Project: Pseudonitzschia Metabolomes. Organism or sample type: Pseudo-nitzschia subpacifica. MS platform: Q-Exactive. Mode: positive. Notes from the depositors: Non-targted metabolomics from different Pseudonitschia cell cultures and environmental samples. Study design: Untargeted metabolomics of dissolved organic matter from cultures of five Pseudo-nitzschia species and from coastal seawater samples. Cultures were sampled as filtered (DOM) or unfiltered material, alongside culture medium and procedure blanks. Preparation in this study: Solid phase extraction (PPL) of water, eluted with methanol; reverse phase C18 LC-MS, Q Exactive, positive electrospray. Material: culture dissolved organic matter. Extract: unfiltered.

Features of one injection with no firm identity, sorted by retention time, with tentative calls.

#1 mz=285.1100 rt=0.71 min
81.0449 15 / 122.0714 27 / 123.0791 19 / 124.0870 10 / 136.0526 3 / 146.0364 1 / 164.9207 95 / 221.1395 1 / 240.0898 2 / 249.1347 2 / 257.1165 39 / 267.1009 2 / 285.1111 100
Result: Tentative composition C15H18NaO4+. Another ion of the same compound would help confirm this.

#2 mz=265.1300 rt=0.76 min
80.9482 6 / 81.0449 8 [C4H5N2+] / 99.0441 9 [C5H7O2+] / 122.0714 70 [C6H8N3+] / 139.0979 26 [C6H11N4+] / 142.9384 6 / 144.0479 14 / 144.9347 4 / 164.9209 14 / 166.9160 12 / 167.0930 100 [C7H11N4O+] / 191.0705 3 / 202.0976 5 [C11H12N3O+] / 207.1241 3 / 218.9841 4 / 237.1352 12 [C11H17N4O2+] / 247.1200 4 / 265.1296 90 [precursor]
Result: C12H17N4O3+; most likely C12H16N4O3 as [M+H]+. No structure assigned.

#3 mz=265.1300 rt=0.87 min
81.0449 10 [C4H5N2+] / 99.0443 4 [C5H7O2+] / 110.0713 6 [C5H8N3+] / 122.0713 31 [C6H8N3+] / 123.0790 5 [C6H9N3+•] / 139.0978 15 [C6H11N4+] / 163.0974 3 [C8H11N4+] / 164.1060 8 [C8H12N4+•] / 165.1133 3 [C8H13N4+] / 167.0929 38 [C7H11N4O+] / 190.0979 4 [C10H12N3O+] / 207.1243 24 [C10H15N4O+] / 219.1244 5 [C11H15N4O+] / 220.1093 4 / 235.1191 17 [C11H15N4O2+] / 237.1349 33 [C11H17N4O2+] / 247.1175 3 / 265.1296 100 [precursor]
Result: Tentative composition C12H17N4O3+.

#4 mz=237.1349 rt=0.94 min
81.0449 15 [C4H5N2+] / 88.0758 4 [C4H10NO+] / 110.0712 2 / 122.0713 28 [C6H8N3+] / 123.0791 15 [C6H9N3+•] / 124.0870 13 [C6H10N3+] / 146.0600 7 [C9H8NO+] / 149.0949 1 / 164.1184 1 / 172.9424 1 / 174.1030 1 / 190.9533 2 / 192.1133 6 [C10H14N3O+] / 207.1247 2 / 209.1399 49 [C10H17N4O+] / 219.0777 1 / 219.1252 3 [C11H15N4O+] / 237.1348 100 [precursor]
Result: C11H17N4O2+; most likely C11H16N4O2 as [M+H]+. No structure assigned. Class: Diazines.
Candidates for C11H16N4O2 [M+H]+, with the chance of each: CC(=O)C(C)N(C=O)Cc1cnc(C)nc1N (in silico), p=16%; CC(=CCO)N(C=O)Cc1cnc(C)nc1N (in silico), p=4%; other, p=80%

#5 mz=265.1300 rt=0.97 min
81.0449 8 [C4H5N2+] / 99.0441 8 [C5H7O2+] / 110.0713 1 / 122.0713 25 [C6H8N3+] / 123.0790 3 / 139.0979 19 [C6H11N4+] / 140.0819 2 / 150.0663 3 / 160.0872 1 / 167.0929 100 [C7H11N4O+] / 174.1025 3 / 184.0870 1 / 202.0976 12 [C11H12N3O+] / 207.1244 2 / 219.1246 5 [C11H15N4O+] / 237.1348 16 [C11H17N4O2+] / 247.1191 17 [C12H15N4O2+] / 265.1297 97 [precursor]
Result: C12H17N4O3+; most likely C12H16N4O3 as [M+H]+. No structure assigned.

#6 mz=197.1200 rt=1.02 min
91.0542 4 / 93.0699 11 [C7H9+] / 95.0492 6 [C6H7O+] / 105.0699 7 [C8H9+] / 107.0856 36 [C8H11+] / 109.0650 4 / 119.0856 5 [C9H11+] / 121.0648 4 / 133.1012 38 [C10H13+] / 135.1169 54 [C10H15+] / 137.0599 4 / 137.0966 5 [C9H13O+] / 138.0662 26 / 141.0547 4 / 151.1119 5 [C10H15O+] / 161.0963 29 [C11H13O+] / 179.0813 4 / 179.1067 100 [C11H15O2+]
Result: C11H17O3+; most likely C11H16O3 as [M+H]+. No structure assigned.
Candidates for C11H16O3 [M+H]+, with the chance of each: Loliolide, CC1(C)CC(O)CC2(C)OC(=O)C=C12, p=29%; other, p=71%

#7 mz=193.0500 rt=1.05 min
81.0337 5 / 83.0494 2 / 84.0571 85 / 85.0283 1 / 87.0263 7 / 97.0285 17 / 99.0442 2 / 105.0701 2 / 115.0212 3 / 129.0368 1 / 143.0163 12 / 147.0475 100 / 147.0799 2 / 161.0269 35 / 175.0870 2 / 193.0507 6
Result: Fragments with one fitting formula: 97.0285 C5H5O2+, 81.0337 C5H5O+.

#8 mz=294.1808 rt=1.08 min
81.0449 4 / 84.0810 100 [C5H10N+] / 101.1075 6 [C5H13N2+] / 120.0810 3 / 122.0713 10 [C6H8N3+] / 123.0794 6 / 129.1023 30 [C6H13N2O+] / 130.0864 4 / 147.1128 9 [C6H15N2O2+] / 260.1270 1 / 276.1660 1 / 277.1226 1 / 277.1543 12 [C15H21N2O3+]
Result: Tentatively Lysylphenylalanine, NCCCCC(N)C(=O)NC(Cc1ccccc1)C(=O)O or a related isomer (C15H23N3O3, [M+H]+).
Candidates for C15H23N3O3 [M+H]+, with the chance of each: Lysylphenylalanine, NCCCCC(N)C(=O)NC(Cc1ccccc1)C(=O)O, p=58%; phenylalanyllysine, NCCCCC(NC(=O)C(N)Cc1ccccc1)C(=O)O, p=6%; other, p=36%

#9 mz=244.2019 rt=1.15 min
83.0855 4 [C6H11+] / 100.0395 1 / 100.0757 6 [C5H10NO+] / 100.1121 86 [C6H14N+] / 111.0444 3 / 117.1385 5 [C6H17N2+] / 128.0706 4 [C6H10NO2+] / 138.0553 2 / 139.0863 2 / 140.0706 2 / 157.0973 4 [C7H13N2O2+] / 180.0651 3 / 198.0760 4 / 199.1075 1 / 209.1651 27 [C12H21N2O+] / 226.0709 4 / 227.1757 21 [C12H23N2O2+] / 244.2021 100 [precursor]
Result: Tentatively N'-(6-aminohexyl)hexanediamide, NCCCCCCNC(=O)CCCCC(N)=O (C12H25N3O2, [M+H]+).
Candidates for C12H25N3O2 [M+H]+, with the chance of each: N'-(6-aminohexyl)hexanediamide, NCCCCCCNC(=O)CCCCC(N)=O, p=51%; other, p=49%

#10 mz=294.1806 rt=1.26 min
81.0449 6 [C4H5N2+] / 84.0809 100 [C5H10N+] / 101.1075 5 [C5H13N2+] / 120.0810 3 / 122.0714 13 [C6H8N3+] / 123.0791 6 / 124.0758 1 / 129.1023 30 [C6H13N2O+] / 130.0865 5 [C6H12NO2+] / 147.1129 9 [C6H15N2O2+] / 166.0860 1 / 168.1021 1 / 276.1264 1 / 276.1709 1 / 277.1538 10
Result: Tentatively Lysylphenylalanine, NCCCCC(N)C(=O)NC(Cc1ccccc1)C(=O)O or a related isomer (C15H23N3O3, [M+H]+).
Candidates for C15H23N3O3 [M+H]+, with the chance of each: Lysylphenylalanine, NCCCCC(N)C(=O)NC(Cc1ccccc1)C(=O)O, p=58%; phenylalanyllysine, NCCCCC(NC(=O)C(N)Cc1ccccc1)C(=O)O, p=6%; other, p=36%

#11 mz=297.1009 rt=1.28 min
81.0451 7 [C4H5N2+] / 122.0714 84 [C6H8N3+] / 123.0794 5 / 150.0666 4 [C7H8N3O+] / 154.0437 11 [C6H8N3S+] / 163.0980 17 [C8H11N4+] / 167.0928 9 [C7H11N4O+] / 188.1185 3 / 191.0930 20 [C9H11N4O+] / 197.0860 3 [C8H13N4S+] / 199.0650 4 [C7H11N4OS+] / 233.0880 3 / 251.1001 4 / 265.1301 6 [C12H17N4O3+] / 269.1069 6 [C11H17N4O2S+] / 279.0964 8 / 279.1342 4 / 297.1020 100 [precursor]
Result: C12H17N4O3S+; most likely C12H16N4O3S as [M+H]+. No structure assigned.

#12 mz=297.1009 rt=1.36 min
81.0450 4 [C4H5N2+] / 122.0713 46 [C6H8N3+] / 123.0796 5 / 139.0979 4 [C6H11N4+] / 152.0278 6 [C6H6N3S+] / 154.0434 29 [C6H8N3S+] / 163.0981 37 [C8H11N4+] / 167.0930 16 [C7H11N4O+] / 171.0703 5 [C6H11N4S+] / 191.0928 48 [C9H11N4O+] / 197.0851 11 [C8H13N4S+] / 199.0650 13 [C7H11N4OS+] / 251.1001 6 / 265.1296 11 [C12H17N4O3+] / 269.1065 6 [C11H17N4O2S+] / 279.0957 12 / 279.1334 5 / 297.1021 100 [precursor]
Result: Tentative composition C12H17N4O3S+.

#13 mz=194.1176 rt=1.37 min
88.0394 1 / 107.0491 3 [C7H7O+] / 120.0806 1 / 134.0602 1 / 135.0441 47 [C8H7O2+] / 135.0802 1 / 141.9711 1 / 142.9790 1 / 148.0756 2 [C9H10NO+] / 148.1119 1 / 149.0598 1 / 150.0913 1 / 170.9733 3 / 176.0697 3 / 176.1069 6 [C11H14NO+] / 177.0661 2 / 181.0722 5 / 194.1180 100 [precursor]
Result: C11H16NO2+; most likely C11H15NO2 as [M+H]+. No structure assigned.
Candidates for C11H15NO2 [M+H]+, with the chance of each: 2-phenyl-2-(propylamino)acetic acid, CCCNC(C(=O)O)c1ccccc1, p=14%; 2-phenyl-2-(trimethylazaniumyl)acetate, C[N+](C)(C)C(C(=O)[O-])c1ccccc1, p=7%; other, p=79%

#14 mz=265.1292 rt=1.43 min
81.0449 9 [C4H5N2+] / 99.0442 4 [C5H7O2+] / 122.0714 17 [C6H8N3+] / 123.0792 7 [C6H9N3+•] / 139.0979 20 [C6H11N4+] / 140.0818 1 / 164.1058 1 / 167.0929 71 [C7H11N4O+] / 207.1246 3 / 209.1039 1 / 235.1192 3 / 237.1351 10 [C11H17N4O2+] / 247.1100 2 / 265.1298 100 [precursor]
Result: C12H17N4O3+; most likely C12H16N4O3 as [M+H]+. No structure assigned.

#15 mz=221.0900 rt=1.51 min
130.0654 16 [C9H8N+] / 132.0447 7 [C8H6NO+] / 157.0764 8 [C10H9N2+] / 158.0603 35 [C10H8NO+] / 175.0869 100 [C10H11N2O+] / 175.1311 13 / 176.0706 2 / 203.0828 8 / 203.1264 16 / 204.0656 4 / 221.0931 35 [precursor]
Result: C11H13N2O3+; most likely C11H12N2O3 as [M+H]+. No structure assigned. Class: Carboxylic acids and derivatives.
Candidates, with the chance of each: Oxindolylalanine, NC(CC1C(=O)Nc2ccccc21)C(=O)O as [M+H]+, p=10%; 2-hydroxy-tryptophan, NC(Cc1c(O)[nH]c2ccccc12)C(=O)O as [M+H]+, p=6%; NC(Cc1cccc(CC(=O)NO)c1)C(=O)O as [M+H-H2O]+, p=3%; other, p=81%

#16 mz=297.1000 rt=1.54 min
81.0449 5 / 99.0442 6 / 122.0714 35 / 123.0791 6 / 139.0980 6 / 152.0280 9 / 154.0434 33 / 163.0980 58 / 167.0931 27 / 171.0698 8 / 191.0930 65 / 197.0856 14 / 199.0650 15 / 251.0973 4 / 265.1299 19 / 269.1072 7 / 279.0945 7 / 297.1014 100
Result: Fragments with one fitting formula: 167.0931 C7H11N4O+, 163.0980 C8H11N4+, 139.0980 C6H11N4+, 122.0714 C6H8N3+, 99.0442 C5H7O2+, 81.0449 C4H5N2+.

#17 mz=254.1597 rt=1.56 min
87.0442 46 [C4H7O2+] / 89.0598 15 [C4H9O2+] / 103.0389 51 [C4H7O3+] / 110.0604 15 / 124.0750 13 / 131.0857 12 / 156.0230 15 / 163.0968 76 [C7H15O4+] / 190.0861 18 / 191.0923 20 [C8H15O5+] / 208.0597 24 / 208.0967 18 / 209.1020 100 [C8H17O6+] / 218.0828 15 / 236.0556 53 / 236.0916 81 / 236.1659 22
Result: C10H24NO6+; most likely C10H20O6 as [M+NH4]+. No structure assigned. This scan alone may not settle the call.

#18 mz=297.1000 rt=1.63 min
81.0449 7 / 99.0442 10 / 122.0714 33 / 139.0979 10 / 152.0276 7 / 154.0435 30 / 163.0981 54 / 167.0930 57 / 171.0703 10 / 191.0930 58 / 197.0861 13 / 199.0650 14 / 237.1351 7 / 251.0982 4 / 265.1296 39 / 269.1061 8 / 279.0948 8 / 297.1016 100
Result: Losses from the precursor: CO to 269.1061. Fragments with one fitting formula: 167.0930 C7H11N4O+, 163.0981 C8H11N4+, 139.0979 C6H11N4+, 122.0714 C6H8N3+, 99.0442 C5H7O2+, 81.0449 C4H5N2+.

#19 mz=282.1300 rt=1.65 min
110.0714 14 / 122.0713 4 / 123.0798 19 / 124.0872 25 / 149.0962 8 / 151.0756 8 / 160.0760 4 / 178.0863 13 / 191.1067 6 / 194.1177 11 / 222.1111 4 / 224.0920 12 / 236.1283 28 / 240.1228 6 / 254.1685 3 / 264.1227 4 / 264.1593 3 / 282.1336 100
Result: No confident match or formula.

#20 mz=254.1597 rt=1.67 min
77.0600 8 [C3H9O2+] / 87.0442 36 [C4H7O2+] / 89.0602 13 [C4H9O2+] / 103.0389 36 [C4H7O3+] / 124.0748 6 / 152.0713 8 [C8H10NO2+] / 163.0967 87 [C7H15O4+] / 164.0709 8 / 166.0865 7 [C9H12NO2+] / 180.1025 8 / 191.0913 25 [C8H15O5+] / 196.0961 6 / 208.0609 11 / 208.0980 9 / 209.1025 100 [C8H17O6+] / 236.0556 13 / 236.0914 45 / 236.1646 21
Result: C10H24NO6+; most likely C10H20O6 as [M+NH4]+. No structure assigned.

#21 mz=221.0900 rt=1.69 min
94.0647 2 / 130.0653 16 [C9H8N+] / 132.0445 8 [C8H6NO+] / 157.0763 9 [C10H9N2+] / 158.0603 32 [C10H8NO+] / 175.0868 100 [C10H11N2O+] / 175.1293 4 / 176.0707 2 / 186.0551 2 / 203.0833 3 / 203.1271 6 / 204.0652 3 / 221.0930 29 [precursor]
Result: C11H13N2O3+; most likely C11H12N2O3 as [M+H]+. No structure assigned.
Candidates, with the chance of each: Oxindolylalanine, NC(CC1C(=O)Nc2ccccc21)C(=O)O as [M+H]+, p=10%; 2-hydroxy-tryptophan, NC(Cc1c(O)[nH]c2ccccc12)C(=O)O as [M+H]+, p=6%; NC(Cc1cccc(CC(=O)NO)c1)C(=O)O as [M+H-H2O]+, p=3%; other, p=81%

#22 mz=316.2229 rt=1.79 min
83.0857 2 / 87.0439 1 / 100.1121 51 [C6H14N+] / 110.0601 4 [C6H8NO+] / 117.1387 4 [C6H17N2+] / 128.0708 1 / 164.0709 2 / 182.0815 20 / 200.0915 8 [C9H14NO4+] / 209.1649 19 [C12H21N2O+] / 227.1758 11 [C12H23N2O2+] / 280.0815 1 / 280.1544 2 / 280.2018 2 [C15H26N3O2+] / 298.0927 2 / 298.1643 11 / 298.2139 3 / 316.2230 100 [precursor]
Result: Tentative composition C15H30N3O4+.

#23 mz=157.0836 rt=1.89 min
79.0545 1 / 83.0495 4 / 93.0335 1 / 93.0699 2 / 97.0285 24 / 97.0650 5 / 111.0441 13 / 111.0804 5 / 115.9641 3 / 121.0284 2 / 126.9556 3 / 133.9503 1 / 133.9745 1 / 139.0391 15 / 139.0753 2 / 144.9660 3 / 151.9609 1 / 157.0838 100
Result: Fragments with one fitting formula: 111.0441 C6H7O2+, 97.0285 C5H5O2+, 83.0495 C5H7O+.

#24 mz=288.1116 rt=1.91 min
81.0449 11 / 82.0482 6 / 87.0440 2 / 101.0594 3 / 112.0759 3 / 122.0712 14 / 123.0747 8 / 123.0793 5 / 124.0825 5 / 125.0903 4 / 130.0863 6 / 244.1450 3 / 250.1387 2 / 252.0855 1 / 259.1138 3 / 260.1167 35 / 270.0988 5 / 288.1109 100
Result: Losses from the precursor: CO to 260.1167. Fragments with one fitting formula: 130.0863 C6H12NO2+, 122.0712 C6H8N3+, 112.0759 C6H10NO+, 101.0594 C5H9O2+, 81.0449 C4H5N2+.

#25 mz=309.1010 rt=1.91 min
81.0447 5 [C4H5N2+] / 110.0713 2 / 122.0714 84 [C6H8N3+] / 123.0793 25 [C6H9N3+•] / 131.0853 1 / 150.0661 3 / 154.0435 1 / 163.0979 5 [C8H11N4+] / 164.1063 2 / 220.0947 1 / 263.1014 1 / 264.0813 1 / 273.0860 1 / 291.0971 5 / 291.1349 8 / 309.1019 100 [precursor]
Result: Tentatively cycotiamine, CC(=C1CCOC(=O)S1)N(C=O)Cc1cnc(C)nc1N (C13H16N4O3S, [M+H]+).
Candidates for C13H16N4O3S [M+H]+, with the chance of each: cycotiamine, CC(=C1CCOC(=O)S1)N(C=O)Cc1cnc(C)nc1N, p=52%; other, p=48%
